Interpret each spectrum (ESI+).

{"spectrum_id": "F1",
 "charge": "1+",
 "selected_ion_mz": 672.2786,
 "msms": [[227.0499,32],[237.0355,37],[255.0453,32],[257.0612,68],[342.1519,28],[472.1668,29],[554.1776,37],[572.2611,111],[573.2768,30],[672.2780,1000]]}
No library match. No formula scored well. Eluted at 1.4 min.

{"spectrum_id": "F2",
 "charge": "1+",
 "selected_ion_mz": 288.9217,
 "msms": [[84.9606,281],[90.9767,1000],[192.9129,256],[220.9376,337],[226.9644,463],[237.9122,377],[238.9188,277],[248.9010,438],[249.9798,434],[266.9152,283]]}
Likely inorganic or metal-containing ion. Estimated probability 0.65. Eluted at 1.4 min.

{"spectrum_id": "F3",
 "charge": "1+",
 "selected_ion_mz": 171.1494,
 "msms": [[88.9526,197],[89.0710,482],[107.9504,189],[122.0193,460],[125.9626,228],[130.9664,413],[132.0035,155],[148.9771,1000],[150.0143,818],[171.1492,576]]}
Best ion formula, uncertain: C9H19N2O+. A better scan would help confirm this. Some main peaks are unassigned, so the spectrum may be mixed. Eluted at 1.4 min.

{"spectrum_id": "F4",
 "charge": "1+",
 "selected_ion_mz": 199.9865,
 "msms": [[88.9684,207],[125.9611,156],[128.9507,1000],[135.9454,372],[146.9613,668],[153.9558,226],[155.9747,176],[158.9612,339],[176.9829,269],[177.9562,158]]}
Likely inorganic or metal-containing ion. Estimated probability 0.80. Eluted at 1.4 min.

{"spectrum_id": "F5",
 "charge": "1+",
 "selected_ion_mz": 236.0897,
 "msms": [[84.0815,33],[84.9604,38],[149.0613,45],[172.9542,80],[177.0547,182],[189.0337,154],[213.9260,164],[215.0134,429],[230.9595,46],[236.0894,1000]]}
The ion is C10H15NNaO4+. This ion alone may not settle the call. Eluted at 1.4 min.

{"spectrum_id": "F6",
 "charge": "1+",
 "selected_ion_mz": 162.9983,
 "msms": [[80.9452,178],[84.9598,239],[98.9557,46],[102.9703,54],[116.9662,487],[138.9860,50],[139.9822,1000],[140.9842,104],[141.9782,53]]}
Likely inorganic or metal-containing ion. Estimated probability 0.80. Eluted at 1.4 min.

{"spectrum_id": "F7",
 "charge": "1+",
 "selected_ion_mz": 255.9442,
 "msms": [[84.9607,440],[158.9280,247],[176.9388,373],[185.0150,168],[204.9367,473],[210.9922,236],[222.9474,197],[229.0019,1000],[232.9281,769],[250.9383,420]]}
Likely inorganic or metal-containing ion. Estimated probability 0.80. Eluted at 1.4 min.

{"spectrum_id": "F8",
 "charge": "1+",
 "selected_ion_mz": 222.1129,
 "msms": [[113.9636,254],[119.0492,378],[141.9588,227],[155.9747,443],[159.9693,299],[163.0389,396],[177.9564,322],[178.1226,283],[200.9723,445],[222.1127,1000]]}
The ion is C12H16NO3+. Some main peaks are unassigned, so the spectrum may be mixed. Eluted at 1.5 min.

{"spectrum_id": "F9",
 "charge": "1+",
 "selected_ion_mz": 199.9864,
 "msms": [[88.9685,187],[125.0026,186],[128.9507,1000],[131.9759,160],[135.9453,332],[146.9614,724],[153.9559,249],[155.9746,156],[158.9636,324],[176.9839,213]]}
Likely inorganic or metal-containing ion. Estimated probability 0.80. Eluted at 1.5 min.

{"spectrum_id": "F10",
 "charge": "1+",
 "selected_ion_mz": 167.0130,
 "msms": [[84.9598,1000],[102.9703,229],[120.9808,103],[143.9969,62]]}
Likely inorganic or metal-containing ion. Estimated probability 0.80. Eluted at 1.5 min.

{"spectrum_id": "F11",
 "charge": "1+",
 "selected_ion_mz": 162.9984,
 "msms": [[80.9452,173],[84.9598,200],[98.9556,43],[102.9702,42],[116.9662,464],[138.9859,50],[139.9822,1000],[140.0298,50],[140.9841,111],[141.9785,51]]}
Likely inorganic or metal-containing ion. Estimated probability 0.80. Eluted at 1.5 min.

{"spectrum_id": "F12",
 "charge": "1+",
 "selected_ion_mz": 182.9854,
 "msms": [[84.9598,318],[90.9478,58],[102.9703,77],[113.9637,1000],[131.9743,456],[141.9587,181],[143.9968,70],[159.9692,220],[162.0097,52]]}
Likely inorganic or metal-containing ion. Estimated probability 0.80. Eluted at 1.5 min.

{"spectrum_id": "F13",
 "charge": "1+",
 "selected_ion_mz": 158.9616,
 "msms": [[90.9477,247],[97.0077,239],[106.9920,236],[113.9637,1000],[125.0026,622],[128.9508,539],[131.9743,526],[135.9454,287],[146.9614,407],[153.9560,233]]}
Likely inorganic or metal-containing ion. Estimated probability 0.80. Eluted at 1.6 min.

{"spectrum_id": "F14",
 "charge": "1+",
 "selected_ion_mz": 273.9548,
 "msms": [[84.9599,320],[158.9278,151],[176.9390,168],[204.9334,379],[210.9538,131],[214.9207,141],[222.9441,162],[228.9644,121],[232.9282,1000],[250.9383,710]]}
Likely inorganic or metal-containing ion. Estimated probability 0.80. Eluted at 1.6 min.

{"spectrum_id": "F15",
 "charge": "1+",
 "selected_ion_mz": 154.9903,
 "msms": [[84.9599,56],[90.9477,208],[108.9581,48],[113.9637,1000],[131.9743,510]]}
Likely inorganic or metal-containing ion. Estimated probability 0.80. Eluted at 1.6 min.

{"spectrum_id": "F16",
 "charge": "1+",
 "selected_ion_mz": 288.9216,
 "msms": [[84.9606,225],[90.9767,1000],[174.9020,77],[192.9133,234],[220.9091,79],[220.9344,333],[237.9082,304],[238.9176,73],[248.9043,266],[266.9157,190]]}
Likely inorganic or metal-containing ion. Estimated probability 0.80. Eluted at 1.6 min.

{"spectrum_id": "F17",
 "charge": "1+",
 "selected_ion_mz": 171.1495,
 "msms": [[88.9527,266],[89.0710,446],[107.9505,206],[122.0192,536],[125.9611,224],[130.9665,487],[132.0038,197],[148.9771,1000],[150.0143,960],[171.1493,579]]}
Best ion formula, uncertain: C9H19N2O+. This spectrum alone may not be enough to confirm it. Some main peaks are unassigned, so the spectrum may be mixed. Eluted at 1.6 min.

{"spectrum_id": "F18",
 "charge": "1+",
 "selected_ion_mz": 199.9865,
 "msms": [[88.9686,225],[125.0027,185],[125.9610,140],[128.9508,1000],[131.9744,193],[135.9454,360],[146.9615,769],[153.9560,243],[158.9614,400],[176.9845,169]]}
Likely inorganic or metal-containing ion. Estimated probability 0.80. Eluted at 1.6 min.

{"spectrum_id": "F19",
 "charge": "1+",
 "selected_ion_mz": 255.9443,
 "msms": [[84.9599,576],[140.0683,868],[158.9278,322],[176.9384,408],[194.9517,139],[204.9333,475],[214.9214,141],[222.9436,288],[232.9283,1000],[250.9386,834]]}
Likely inorganic or metal-containing ion. Estimated probability 0.80. Eluted at 1.6 min.

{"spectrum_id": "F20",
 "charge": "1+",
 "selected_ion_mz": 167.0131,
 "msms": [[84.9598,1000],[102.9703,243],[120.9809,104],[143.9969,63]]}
Likely inorganic or metal-containing ion. Estimated probability 0.80. Eluted at 1.6 min.

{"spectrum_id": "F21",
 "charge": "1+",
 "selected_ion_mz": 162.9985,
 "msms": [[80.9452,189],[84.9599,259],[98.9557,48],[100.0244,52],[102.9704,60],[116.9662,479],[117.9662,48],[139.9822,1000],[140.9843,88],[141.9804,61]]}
Likely inorganic or metal-containing ion. Estimated probability 0.80. Eluted at 1.6 min.

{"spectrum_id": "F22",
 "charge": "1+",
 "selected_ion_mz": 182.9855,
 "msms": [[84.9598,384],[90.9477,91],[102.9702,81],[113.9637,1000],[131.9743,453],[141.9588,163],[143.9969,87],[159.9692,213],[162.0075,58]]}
Likely inorganic or metal-containing ion. Estimated probability 0.80. Eluted at 1.6 min.

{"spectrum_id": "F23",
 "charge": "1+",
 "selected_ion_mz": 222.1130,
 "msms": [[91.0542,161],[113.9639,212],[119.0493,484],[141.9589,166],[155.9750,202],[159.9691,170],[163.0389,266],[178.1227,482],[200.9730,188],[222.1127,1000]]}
Best ion formula, uncertain: C12H16NO3+. Estimated probability 0.88. Eluted at 1.6 min.
Fragment ions: 222.1127 C12H16NO3+ precursor | 178.1227 C11H16NO+ (CO2 lost) | 163.0389 C9H7O3+ (C3H9N lost) | 119.0493 C8H7O+ | 91.0542 C7H7+

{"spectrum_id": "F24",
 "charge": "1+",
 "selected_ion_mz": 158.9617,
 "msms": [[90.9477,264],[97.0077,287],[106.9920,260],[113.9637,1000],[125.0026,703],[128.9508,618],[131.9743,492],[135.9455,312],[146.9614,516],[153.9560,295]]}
Likely inorganic or metal-containing ion. Estimated probability 0.80. Eluted at 1.6 min.

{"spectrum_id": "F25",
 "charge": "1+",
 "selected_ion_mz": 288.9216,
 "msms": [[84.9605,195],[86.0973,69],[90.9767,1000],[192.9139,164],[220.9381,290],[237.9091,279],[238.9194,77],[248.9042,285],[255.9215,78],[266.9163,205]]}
Likely inorganic or metal-containing ion. Estimated probability 0.80. Eluted at 1.7 min.

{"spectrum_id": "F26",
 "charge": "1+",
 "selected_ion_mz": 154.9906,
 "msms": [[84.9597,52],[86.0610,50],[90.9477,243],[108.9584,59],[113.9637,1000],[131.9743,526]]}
Likely inorganic or metal-containing ion. Estimated probability 0.80. Eluted at 1.7 min.

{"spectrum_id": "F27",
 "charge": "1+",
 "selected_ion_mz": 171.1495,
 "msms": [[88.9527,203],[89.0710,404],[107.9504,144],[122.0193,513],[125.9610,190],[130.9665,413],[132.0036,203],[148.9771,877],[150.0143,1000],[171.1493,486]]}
Best ion formula, uncertain: C9H19N2O+. This spectrum alone may not be enough to confirm it. Some main peaks are unassigned, so the spectrum may be mixed. Eluted at 1.7 min.

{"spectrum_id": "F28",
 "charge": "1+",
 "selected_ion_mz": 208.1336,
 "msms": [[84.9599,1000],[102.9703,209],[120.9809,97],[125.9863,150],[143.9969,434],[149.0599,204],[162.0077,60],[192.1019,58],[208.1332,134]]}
Best ion formula, uncertain: C12H18NO2+. Some main peaks are unassigned, so the spectrum may be mixed. Eluted at 1.7 min.

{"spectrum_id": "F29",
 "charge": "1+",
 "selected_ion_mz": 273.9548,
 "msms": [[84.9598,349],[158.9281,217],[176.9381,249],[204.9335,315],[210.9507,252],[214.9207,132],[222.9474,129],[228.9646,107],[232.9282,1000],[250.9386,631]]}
Likely inorganic or metal-containing ion. Estimated probability 0.80. Eluted at 1.7 min.

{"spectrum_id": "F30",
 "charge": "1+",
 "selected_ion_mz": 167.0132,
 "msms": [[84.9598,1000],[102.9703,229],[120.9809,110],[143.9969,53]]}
Likely inorganic or metal-containing ion. Estimated probability 0.80. Eluted at 1.7 min.

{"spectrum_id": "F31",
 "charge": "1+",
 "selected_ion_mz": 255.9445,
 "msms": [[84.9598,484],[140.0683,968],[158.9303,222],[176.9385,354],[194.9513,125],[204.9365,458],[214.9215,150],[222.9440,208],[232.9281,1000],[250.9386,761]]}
Likely inorganic or metal-containing ion. Estimated probability 0.80. Eluted at 1.7 min.

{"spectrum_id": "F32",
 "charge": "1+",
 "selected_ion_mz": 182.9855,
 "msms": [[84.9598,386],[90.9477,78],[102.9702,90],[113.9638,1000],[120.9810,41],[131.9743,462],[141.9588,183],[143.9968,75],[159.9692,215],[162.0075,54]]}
Likely inorganic or metal-containing ion. Estimated probability 0.80. Eluted at 1.7 min.

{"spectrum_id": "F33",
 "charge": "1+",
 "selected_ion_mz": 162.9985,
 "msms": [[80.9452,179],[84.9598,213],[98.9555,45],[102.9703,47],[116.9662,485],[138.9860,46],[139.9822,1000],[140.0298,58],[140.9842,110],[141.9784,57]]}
Likely inorganic or metal-containing ion. Estimated probability 0.80. Eluted at 1.7 min.

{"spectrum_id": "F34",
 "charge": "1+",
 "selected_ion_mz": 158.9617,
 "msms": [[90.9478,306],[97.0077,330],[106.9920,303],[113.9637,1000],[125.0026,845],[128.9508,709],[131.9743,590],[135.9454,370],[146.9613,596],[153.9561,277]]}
Likely inorganic or metal-containing ion. Estimated probability 0.80. Eluted at 1.7 min.

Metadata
Organism or sample type: Zea mays with Bacillus subtilis
MS platform: Q-Exactive
Preparation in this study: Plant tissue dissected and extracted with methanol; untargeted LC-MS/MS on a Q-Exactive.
Material: corn plant tissue
Treatment: Bacillus subtilis inoculation
Extract: methanol
Data set: Corn-Bacillus Interaction V
